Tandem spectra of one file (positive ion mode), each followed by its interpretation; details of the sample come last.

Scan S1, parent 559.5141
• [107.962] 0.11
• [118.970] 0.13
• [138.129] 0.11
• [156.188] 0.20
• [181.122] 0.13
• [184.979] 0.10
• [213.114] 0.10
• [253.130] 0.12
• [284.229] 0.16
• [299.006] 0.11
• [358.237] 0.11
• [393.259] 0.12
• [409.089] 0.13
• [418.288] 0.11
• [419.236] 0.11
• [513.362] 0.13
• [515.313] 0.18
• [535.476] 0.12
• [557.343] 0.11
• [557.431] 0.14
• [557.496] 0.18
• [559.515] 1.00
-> Ion formula probably C34H68N2NaO2+. This ion alone may not settle the call. Observed at 630 s.

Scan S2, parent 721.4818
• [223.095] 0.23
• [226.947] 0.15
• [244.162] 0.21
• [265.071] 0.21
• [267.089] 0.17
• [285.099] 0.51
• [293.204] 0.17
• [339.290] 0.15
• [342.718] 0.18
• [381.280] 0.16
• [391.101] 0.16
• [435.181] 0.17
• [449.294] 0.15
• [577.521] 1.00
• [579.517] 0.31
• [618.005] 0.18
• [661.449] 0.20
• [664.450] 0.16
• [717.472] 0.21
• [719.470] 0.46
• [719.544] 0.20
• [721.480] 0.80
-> Ion formula probably C39H71NaO8P+. This ion alone may not settle the call. Observed at 645 s.

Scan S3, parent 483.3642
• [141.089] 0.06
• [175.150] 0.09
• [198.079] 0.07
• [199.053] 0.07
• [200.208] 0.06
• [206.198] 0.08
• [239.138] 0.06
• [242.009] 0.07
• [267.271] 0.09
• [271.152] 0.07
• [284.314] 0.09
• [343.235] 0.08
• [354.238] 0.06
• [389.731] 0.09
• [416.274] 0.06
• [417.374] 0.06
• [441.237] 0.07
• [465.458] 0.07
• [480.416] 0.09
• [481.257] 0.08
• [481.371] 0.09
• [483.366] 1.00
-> Ion formula probably C26H52NaO6+. This ion alone may not settle the call. Observed at 581 s.

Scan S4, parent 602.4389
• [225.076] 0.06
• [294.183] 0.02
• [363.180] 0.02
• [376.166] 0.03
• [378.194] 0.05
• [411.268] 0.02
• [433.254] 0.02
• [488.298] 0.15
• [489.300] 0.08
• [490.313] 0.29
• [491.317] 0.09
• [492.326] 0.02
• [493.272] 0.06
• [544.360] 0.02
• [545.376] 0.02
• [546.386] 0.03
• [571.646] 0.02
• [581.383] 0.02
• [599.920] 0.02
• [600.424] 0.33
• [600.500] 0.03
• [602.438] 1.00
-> Ion formula probably C34H61NNaO6+. This scan alone may not settle the call. Observed at 622 s.

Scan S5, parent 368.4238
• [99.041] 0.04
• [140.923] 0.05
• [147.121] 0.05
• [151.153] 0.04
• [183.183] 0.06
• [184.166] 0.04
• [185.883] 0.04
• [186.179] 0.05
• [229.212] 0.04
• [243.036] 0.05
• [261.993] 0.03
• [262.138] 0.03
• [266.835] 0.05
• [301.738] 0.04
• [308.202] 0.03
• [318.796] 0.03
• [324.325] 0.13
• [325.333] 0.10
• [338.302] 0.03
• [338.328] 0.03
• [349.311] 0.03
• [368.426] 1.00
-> Ion formula probably C25H54N+. This scan alone may not settle the call. Observed at 592 s.

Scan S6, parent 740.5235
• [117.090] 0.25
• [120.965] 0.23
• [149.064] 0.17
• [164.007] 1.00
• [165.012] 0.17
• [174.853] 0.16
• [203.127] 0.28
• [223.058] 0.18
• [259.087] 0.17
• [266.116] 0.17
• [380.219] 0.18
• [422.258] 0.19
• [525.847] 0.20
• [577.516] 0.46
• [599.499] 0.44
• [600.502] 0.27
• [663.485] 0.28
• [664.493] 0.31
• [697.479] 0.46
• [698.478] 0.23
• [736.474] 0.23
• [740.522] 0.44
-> Ion formula probably C41H75NO8P+. Observed at 603 s.
Assigned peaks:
  117.090 C6H13O2+
  203.127 C10H19O4+
  223.058 C11H11O5+
  577.516 C37H69O4+
  599.499 C39H67O4+
  664.493 C35H71NO8P+ loss of C6H4
  697.479 C39H70O8P+ loss of C2H5N
  698.478 C38H69NO8P+ loss of C3H6
  740.522 C41H75NO8P+ precursor

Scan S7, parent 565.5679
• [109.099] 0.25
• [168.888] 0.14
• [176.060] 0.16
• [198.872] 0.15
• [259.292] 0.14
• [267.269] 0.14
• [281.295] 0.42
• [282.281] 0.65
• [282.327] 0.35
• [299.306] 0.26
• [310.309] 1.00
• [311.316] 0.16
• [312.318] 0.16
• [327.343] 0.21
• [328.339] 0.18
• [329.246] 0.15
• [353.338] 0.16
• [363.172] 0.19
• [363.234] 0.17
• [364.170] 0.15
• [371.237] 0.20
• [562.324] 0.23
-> Ion formula C36H73N2O2+; adduct and structure open. This scan alone may not settle the call. Some main peaks are unassigned, so the spectrum may be mixed. Observed at 627 s.

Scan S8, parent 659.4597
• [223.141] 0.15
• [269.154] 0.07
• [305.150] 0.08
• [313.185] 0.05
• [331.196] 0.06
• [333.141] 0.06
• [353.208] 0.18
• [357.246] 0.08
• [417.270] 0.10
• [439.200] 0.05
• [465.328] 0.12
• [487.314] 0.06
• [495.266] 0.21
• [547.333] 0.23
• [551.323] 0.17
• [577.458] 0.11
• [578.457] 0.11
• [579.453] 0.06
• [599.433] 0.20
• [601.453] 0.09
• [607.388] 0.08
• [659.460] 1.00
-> Ion C36H64N2NaO7+, likely [M+Na]+ of C36H64N2O7; structure open. This scan alone may not settle the call. Observed at 588 s.
Assigned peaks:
  223.141 C10H20N2NaO2+
  269.154 C18H21O2+
  487.314 C26H44N2NaO5+
  547.333 C28H48N2NaO7+
  577.458 C34H61N2O5+ loss of C2H3NaO2
  599.433 C34H60N2NaO5+ loss of C2H4O2
  659.460 C36H64N2NaO7+ precursor

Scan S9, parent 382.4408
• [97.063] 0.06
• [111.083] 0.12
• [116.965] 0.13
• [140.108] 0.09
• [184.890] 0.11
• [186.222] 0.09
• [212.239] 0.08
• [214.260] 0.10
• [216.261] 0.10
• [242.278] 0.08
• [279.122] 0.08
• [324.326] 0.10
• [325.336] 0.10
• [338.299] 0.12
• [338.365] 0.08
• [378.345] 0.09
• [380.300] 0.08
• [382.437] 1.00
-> Ion formula probably C26H56N+. This scan alone may not settle the call. Observed at 565 s.

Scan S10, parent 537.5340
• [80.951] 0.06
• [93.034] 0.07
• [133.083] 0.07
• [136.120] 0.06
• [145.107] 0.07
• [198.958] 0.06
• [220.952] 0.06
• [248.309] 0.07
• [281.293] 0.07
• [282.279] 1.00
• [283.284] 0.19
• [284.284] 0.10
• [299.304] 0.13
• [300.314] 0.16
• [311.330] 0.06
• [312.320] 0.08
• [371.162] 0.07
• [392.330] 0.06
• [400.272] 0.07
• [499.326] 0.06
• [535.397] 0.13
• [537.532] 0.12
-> Ion formula probably C34H69N2O2+. Observed at 647 s.
Ranked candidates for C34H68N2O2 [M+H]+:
  N-[2-(hexadecanoylamino)ethyl]hexadecanamide, CCCCCCCCCCCCCCCC(=O)NCCNC(=O)CCCCCCCCCCCCCCC 0.20
  2-hexyl-N-[2-(2-hexyldecanoylamino)ethyl]decanamide, CCCCCCCCC(CCCCCC)C(=O)NCCNC(=O)C(CCCCCC)CCCCCCCC 0.04
  something else 0.76
Assigned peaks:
  93.034 C6H5O+
  281.293 C18H37N2+
  282.279 C18H36NO+
  299.304 C18H39N2O+
  311.330 C21H43O+
  537.532 C34H69N2O2+ precursor

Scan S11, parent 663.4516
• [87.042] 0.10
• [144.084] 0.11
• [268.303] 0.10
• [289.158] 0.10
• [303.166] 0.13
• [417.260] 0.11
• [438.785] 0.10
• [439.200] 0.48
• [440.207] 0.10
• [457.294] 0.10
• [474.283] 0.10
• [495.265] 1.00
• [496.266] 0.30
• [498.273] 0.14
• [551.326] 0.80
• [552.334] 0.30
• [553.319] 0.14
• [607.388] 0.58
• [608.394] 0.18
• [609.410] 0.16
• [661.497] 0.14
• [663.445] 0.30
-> Tentatively Tris(2,4-di-tert-butylphenyl)phosphate, CC(C)(C)c1ccc(OP(=O)(Oc2ccc(C(C)(C)C)cc2C(C)(C)C)Oc2ccc(C(C)(C)C)cc2C(C)(C)C)c(C(C)(C)C)c1 or a related isomer (C42H63O4P, [M+H]+). Likely class: Organic phosphoric acids and derivatives. Observed at 585 s.
Ranked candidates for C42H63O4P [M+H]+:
  Tris(2,4-di-tert-butylphenyl)phosphate, CC(C)(C)c1ccc(OP(=O)(Oc2ccc(C(C)(C)C)cc2C(C)(C)C)Oc2ccc(C(C)(C)C)cc2C(C)(C)C)c(C(C)(C)C)c1 0.43
  tris(2,6-ditert-butylphenyl) phosphate, CC(C)(C)c1cccc(C(C)(C)C)c1OP(=O)(Oc1c(C(C)(C)C)cccc1C(C)(C)C)Oc1c(C(C)(C)C)cccc1C(C)(C)C 0.05
  something else 0.52
Assigned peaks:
  439.200 C26H32O4P+
  495.265 C30H40O4P+
  551.326 C34H48O4P+
  607.388 C38H56O4P+ loss of C4H8
  663.445 C42H64O4P+ precursor

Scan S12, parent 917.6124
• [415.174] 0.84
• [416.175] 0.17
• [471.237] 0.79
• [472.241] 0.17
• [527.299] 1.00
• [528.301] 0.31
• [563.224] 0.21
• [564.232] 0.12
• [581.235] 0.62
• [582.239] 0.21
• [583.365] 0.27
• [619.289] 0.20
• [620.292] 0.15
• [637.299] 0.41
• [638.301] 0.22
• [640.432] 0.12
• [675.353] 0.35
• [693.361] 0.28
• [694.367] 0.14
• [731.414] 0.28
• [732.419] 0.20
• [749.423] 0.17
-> Tentatively CC(C)(C)c1cc(CCC(=O)OCC(CO)(COC(=O)CCc2cc(C(C)(C)C)c(O)c(C(C)(C)C)c2)COC(=O)CCc2cc(C(C)(C)C)c(O)c(C(C)(C)C)c2)cc(C(C)(C)C)c1O (C56H84O10, [M+H]+). This scan alone may not settle the call. Observed at 607 s.
Ranked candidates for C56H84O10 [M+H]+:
  CC(C)(C)c1cc(CCC(=O)OCC(CO)(COC(=O)CCc2cc(C(C)(C)C)c(O)c(C(C)(C)C)c2)COC(=O)CCc2cc(C(C)(C)C)c(O)c(C(C)(C)C)c2)cc(C(C)(C)C)c1O 0.67
  something else 0.33
Assigned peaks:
  415.174 C23H27O7+
  471.237 C27H35O7+
  527.299 C31H43O7+
  563.224 C32H35O9+
  581.235 C32H37O10+
  583.365 C35H51O7+
  619.289 C36H43O9+
  637.299 C36H45O10+
  675.353 C40H51O9+
  693.361 C40H53O10+
  731.414 C44H59O9+
  749.423 C44H61O10+

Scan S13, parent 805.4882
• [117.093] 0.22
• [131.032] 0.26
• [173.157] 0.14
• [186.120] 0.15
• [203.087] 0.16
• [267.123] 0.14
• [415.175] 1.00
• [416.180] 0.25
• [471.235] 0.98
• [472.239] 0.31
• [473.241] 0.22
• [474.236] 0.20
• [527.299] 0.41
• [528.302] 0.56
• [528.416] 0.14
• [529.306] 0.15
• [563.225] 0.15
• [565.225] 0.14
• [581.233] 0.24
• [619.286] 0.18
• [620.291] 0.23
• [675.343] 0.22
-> Unknown. Observed at 609 s.

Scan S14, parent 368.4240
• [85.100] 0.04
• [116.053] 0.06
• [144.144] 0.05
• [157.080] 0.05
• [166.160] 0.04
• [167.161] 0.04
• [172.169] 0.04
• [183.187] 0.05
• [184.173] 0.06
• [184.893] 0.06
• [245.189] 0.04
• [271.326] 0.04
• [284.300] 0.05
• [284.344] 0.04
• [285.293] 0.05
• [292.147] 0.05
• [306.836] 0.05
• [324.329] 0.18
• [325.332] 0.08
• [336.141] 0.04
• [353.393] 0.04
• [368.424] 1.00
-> Ion formula probably C25H54N+. This scan alone may not settle the call. Observed at 623 s.

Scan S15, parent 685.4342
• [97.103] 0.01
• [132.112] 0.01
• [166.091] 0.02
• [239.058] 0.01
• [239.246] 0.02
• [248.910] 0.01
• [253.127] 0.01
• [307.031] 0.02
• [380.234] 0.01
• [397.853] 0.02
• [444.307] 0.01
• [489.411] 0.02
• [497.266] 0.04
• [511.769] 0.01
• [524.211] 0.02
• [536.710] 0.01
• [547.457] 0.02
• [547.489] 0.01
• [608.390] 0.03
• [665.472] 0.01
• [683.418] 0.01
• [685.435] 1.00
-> Ion formula C42H63NaO4P+; adduct and structure open. This ion alone may not settle the call. Observed at 572 s.

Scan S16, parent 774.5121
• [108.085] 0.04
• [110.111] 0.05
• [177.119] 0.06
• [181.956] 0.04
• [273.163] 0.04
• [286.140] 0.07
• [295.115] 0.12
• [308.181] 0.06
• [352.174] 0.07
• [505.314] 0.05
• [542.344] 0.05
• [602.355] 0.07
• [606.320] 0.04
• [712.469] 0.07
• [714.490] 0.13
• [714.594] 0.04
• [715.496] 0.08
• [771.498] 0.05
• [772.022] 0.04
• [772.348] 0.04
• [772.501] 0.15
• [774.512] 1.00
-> Mass differences fit C2H4O2 to 714.490. Observed at 612 s.

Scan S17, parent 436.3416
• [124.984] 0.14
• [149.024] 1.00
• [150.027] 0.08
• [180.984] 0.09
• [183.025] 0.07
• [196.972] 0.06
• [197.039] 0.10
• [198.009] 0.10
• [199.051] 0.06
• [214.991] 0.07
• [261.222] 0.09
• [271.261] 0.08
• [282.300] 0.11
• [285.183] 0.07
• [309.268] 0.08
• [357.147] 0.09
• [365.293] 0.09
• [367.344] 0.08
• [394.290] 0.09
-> Ion formula C26H46NO4+; adduct and structure open. This scan alone may not settle the call. Observed at 590 s.

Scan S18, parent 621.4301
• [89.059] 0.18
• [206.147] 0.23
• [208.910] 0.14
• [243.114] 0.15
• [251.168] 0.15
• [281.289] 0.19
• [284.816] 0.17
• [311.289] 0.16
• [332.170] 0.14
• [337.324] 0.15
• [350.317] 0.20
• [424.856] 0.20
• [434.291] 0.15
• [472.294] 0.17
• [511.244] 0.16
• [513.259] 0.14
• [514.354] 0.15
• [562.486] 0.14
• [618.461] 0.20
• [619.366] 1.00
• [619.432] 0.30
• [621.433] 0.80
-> Low-mass fragments fit 89.059 C4H9O2+. Observed at 625 s.

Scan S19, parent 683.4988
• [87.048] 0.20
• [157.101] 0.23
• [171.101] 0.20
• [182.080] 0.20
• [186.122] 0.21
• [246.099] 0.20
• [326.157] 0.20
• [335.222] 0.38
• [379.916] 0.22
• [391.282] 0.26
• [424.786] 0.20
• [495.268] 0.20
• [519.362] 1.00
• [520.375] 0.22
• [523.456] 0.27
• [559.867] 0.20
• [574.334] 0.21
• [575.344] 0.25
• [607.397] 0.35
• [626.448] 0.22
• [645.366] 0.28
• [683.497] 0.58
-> Ion formula probably C39H72O7P+. This ion alone may not settle the call. Some main peaks are unassigned, so the spectrum may be mixed. Observed at 624 s.

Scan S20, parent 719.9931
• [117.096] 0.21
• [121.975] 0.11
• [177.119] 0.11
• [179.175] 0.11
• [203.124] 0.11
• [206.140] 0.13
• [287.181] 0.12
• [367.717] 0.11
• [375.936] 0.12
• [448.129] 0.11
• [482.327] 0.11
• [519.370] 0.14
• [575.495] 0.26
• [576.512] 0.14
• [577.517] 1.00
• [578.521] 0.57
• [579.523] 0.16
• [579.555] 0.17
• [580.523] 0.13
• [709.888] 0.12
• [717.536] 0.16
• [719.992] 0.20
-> Unknown. Observed at 634 s.

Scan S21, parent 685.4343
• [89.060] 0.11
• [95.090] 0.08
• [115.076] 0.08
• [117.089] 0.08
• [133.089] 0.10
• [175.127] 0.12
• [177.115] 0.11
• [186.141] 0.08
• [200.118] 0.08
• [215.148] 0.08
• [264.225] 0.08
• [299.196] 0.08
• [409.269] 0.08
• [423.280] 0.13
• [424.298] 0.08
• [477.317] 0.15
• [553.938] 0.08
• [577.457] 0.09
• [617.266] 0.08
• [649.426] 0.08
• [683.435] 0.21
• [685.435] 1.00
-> Ion formula probably C42H63NaO4P+. This ion alone may not settle the call. Observed at 602 s.

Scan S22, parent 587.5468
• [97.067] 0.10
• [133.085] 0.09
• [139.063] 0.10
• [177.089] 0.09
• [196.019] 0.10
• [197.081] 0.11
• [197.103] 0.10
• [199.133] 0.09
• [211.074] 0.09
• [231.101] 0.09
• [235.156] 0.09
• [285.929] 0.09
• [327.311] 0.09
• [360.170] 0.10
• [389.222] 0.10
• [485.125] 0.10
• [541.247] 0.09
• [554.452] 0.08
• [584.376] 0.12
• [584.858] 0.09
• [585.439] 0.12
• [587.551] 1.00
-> Ion formula probably C36H72N2NaO2+. This ion alone may not settle the call. Observed at 625 s.

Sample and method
Study organism: Homo sapiens
Mass spectrometer: maXis
Preparation in this study: Isolates grown on Todd Hewitt agar plates, extracted and analyzed by LC-MS on a maXis qTOF.
This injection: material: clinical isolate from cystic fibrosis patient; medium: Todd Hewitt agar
Dataset: CF Strains Todd Hewitt Agar
Accession: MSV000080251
